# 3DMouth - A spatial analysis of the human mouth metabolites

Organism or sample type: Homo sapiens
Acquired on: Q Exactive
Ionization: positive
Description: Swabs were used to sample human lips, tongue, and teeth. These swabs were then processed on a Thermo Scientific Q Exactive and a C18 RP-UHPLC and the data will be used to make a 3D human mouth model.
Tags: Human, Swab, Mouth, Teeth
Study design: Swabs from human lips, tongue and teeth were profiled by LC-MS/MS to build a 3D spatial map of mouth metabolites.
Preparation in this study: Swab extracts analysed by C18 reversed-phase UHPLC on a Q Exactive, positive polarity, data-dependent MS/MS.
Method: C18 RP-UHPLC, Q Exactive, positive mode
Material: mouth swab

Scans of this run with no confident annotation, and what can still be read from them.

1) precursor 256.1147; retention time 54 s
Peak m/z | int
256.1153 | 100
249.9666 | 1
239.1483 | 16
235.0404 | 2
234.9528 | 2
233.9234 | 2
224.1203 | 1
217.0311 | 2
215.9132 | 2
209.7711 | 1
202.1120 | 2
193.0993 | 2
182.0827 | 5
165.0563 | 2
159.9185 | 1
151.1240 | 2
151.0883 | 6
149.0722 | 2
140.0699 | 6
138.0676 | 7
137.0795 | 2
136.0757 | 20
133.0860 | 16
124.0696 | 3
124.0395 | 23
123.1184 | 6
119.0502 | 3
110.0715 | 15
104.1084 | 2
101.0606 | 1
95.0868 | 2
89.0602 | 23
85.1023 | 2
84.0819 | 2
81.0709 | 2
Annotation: Ion formula probably C10H19NNaO5+. A better scan would help confirm this.
Possible structures for C10H19NO5 [M+Na]+ (probability): Hopantenic acid, CC(C)(CO)C(O)C(=O)NCCCC(=O)O, p=11%; something else, p=89%
Peak formulas, by exact mass: 81.0709 C6H9+ (loss of C4H10NNaO5); 84.0819 C5H10N+ (loss of C5H9NaO5); 85.1023 C6H13+ (loss of C4H6NNaO5); 89.0602 C4H9O2+ (loss of C6H10NNaO3); 101.0606 C5H9O2+ (loss of C5H10NNaO3); 119.0502 C8H7O+ (loss of C2H12NNaO4); 124.0395 C6H6NO2+ (loss of C4H13NaO3); 133.0860 C6H13O3+ (loss of C4H6NNaO2); 136.0757 C8H10NO+ (loss of C2H9NaO4); 138.0676 C8H10O2+•; 256.1153 precursor

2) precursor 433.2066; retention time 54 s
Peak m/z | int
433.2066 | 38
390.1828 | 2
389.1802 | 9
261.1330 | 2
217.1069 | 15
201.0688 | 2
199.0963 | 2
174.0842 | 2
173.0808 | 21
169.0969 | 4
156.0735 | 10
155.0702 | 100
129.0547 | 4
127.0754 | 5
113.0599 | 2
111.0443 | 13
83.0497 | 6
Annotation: [M+H]+ of C20H32O10; best candidate, uncertain: 1,4,7,14,17,20-hexaoxacyclohexacosane-8,13,21,26-tetrone, O=C1CCCCC(=O)OCCOCCOC(=O)CCCCC(=O)OCCOCCO1. Class: Carboxylic acids and derivatives.
Possible structures for C20H32O10 [M+H]+ (probability): 1,4,7,14,17,20-hexaoxacyclohexacosane-8,13,21,26-tetrone, O=C1CCCCC(=O)OCCOCCOC(=O)CCCCC(=O)OCCOCCO1, p=67%; something else, p=33%
Peak formulas, by exact mass: 83.0497 C5H7O+; 111.0443 C6H7O2+; 127.0754 C7H11O2+; 129.0547 C6H9O3+; 173.0808 C8H13O4+; 217.1069 C10H17O5+; 389.1802 C18H29O9+ (loss of C2H4O); 433.2066 precursor

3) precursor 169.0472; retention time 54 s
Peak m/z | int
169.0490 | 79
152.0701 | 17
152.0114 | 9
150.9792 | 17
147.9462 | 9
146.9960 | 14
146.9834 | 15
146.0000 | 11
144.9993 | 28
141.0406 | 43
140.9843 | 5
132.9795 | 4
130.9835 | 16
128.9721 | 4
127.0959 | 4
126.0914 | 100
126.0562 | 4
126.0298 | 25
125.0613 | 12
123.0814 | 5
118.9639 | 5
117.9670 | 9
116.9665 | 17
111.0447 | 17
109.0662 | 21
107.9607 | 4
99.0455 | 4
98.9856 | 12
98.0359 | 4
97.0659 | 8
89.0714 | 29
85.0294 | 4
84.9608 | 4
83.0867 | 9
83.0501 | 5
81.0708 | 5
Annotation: By mass alone: 89.0714 C3H9N2O+, 83.0501 C5H7O+.

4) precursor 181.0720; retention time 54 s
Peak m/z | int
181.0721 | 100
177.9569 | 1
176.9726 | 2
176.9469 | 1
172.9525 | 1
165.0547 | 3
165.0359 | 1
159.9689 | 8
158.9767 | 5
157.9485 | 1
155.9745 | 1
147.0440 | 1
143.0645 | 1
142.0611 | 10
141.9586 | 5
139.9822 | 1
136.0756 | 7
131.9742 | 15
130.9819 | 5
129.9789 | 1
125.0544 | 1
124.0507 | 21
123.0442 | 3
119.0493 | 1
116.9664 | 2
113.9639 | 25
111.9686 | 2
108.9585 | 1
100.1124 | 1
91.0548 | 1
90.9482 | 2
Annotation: Likely formula C7H8N4O2 ([M+H]+, ion C7H9N4O2+).

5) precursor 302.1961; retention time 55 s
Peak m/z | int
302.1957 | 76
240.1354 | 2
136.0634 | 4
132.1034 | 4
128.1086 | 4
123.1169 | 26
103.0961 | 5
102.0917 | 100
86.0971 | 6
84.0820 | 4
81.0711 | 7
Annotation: Composition C15H28NO5+; not identified further. A better scan would help confirm this.
Possible structures for C15H27NO5 [M+H]+ (probability): CC1(C)CC(OC(=O)CCC(=O)O)CC(C)(C)N1CCO, p=12%; something else, p=88%
Peak formulas, by exact mass: 86.0971 C5H12N+; 102.0917 C5H12NO+; 123.1169 C9H15+ (loss of C6H13NO5); 302.1957 precursor

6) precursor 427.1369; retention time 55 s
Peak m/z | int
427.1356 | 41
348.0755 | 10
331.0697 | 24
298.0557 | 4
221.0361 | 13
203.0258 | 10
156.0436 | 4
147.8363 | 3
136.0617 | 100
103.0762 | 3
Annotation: Ion formula probably C18H28KO9+. This ion alone may not settle the call. Some main peaks are unassigned, so the spectrum may be mixed.

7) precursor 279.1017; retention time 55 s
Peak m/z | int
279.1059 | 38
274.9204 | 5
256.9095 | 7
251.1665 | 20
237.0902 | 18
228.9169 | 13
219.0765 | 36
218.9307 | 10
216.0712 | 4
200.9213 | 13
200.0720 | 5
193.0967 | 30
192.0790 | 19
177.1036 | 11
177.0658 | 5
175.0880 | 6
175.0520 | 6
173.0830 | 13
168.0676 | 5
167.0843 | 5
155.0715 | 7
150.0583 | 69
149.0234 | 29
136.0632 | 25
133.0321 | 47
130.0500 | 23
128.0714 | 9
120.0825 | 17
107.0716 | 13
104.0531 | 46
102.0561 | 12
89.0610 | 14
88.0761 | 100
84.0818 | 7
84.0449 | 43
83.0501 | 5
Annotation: [M+H]+ of C10H18N2O5S; best candidate, uncertain: gamma-Glutamylmethionine, CSCCC(NC(=O)CCC(N)C(=O)O)C(=O)O. Class: Carboxylic acids and derivatives.
Possible structures for C10H18N2O5S [M+H]+ (probability): gamma-Glutamylmethionine, CSCCC(NC(=O)CCC(N)C(=O)O)C(=O)O, p=52%; something else, p=48%
Peak formulas, by exact mass: 83.0501 C5H7O+ (loss of C5H12N2O4S); 84.0449 C4H6NO+ (loss of C6H13NO4S); 84.0818 C5H10N+ (loss of C5H9NO5S); 88.0761 C4H10NO+ (loss of C6H9NO4S); 102.0561 C4H8NO2+ (loss of C6H11NO3S); 104.0531 C4H10NS+ (loss of C6H9NO5); 128.0714 C6H10NO2+ (loss of C4H9NO3S); 130.0500 C5H8NO3+ (loss of C5H11NO2S); 133.0321 C5H9O2S+ (loss of C5H10N2O3); 136.0632 C7H8N2O+•; 149.0234 C8H5O3+ (loss of C2H14N2O2S); 150.0583 C5H12NO2S+ (loss of C5H7NO3); 167.0843 C5H15N2O2S+ (loss of C5H4O3); 175.0880 C10H11N2O+ (loss of H8O4S); 177.0658 C9H9N2O2+ (loss of CH10O3S); 177.1036 C10H13N2O+ (loss of H6O4S); 193.0967 C10H13N2O2+ (loss of H6O3S); 237.0902 C8H17N2O4S+ (loss of C2H2O)

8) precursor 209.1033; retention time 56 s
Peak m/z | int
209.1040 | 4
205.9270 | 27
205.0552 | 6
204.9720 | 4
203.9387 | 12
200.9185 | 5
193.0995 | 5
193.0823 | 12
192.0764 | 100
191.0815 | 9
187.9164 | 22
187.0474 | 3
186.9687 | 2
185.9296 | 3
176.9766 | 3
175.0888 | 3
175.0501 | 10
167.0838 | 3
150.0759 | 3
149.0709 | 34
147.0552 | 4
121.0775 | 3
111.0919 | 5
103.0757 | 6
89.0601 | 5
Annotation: Ion formula probably C9H13N4O2+. A better scan would help confirm this.
Possible structures for C9H12N4O2 [M+H]+ (probability): [3-(carbamoylamino)-4-methylphenyl]urea, Cc1ccc(NC(N)=O)cc1NC(N)=O, p=33%; something else, p=67%
Peak formulas, by exact mass: 103.0757 C5H11O2+ (loss of C4H2N4); 111.0919 C6H11N2+ (loss of C3H2N2O2); 149.0709 C8H9N2O+ (loss of CH4N2O); 192.0764 C9H10N3O2+ (loss of NH3); 209.1040 precursor
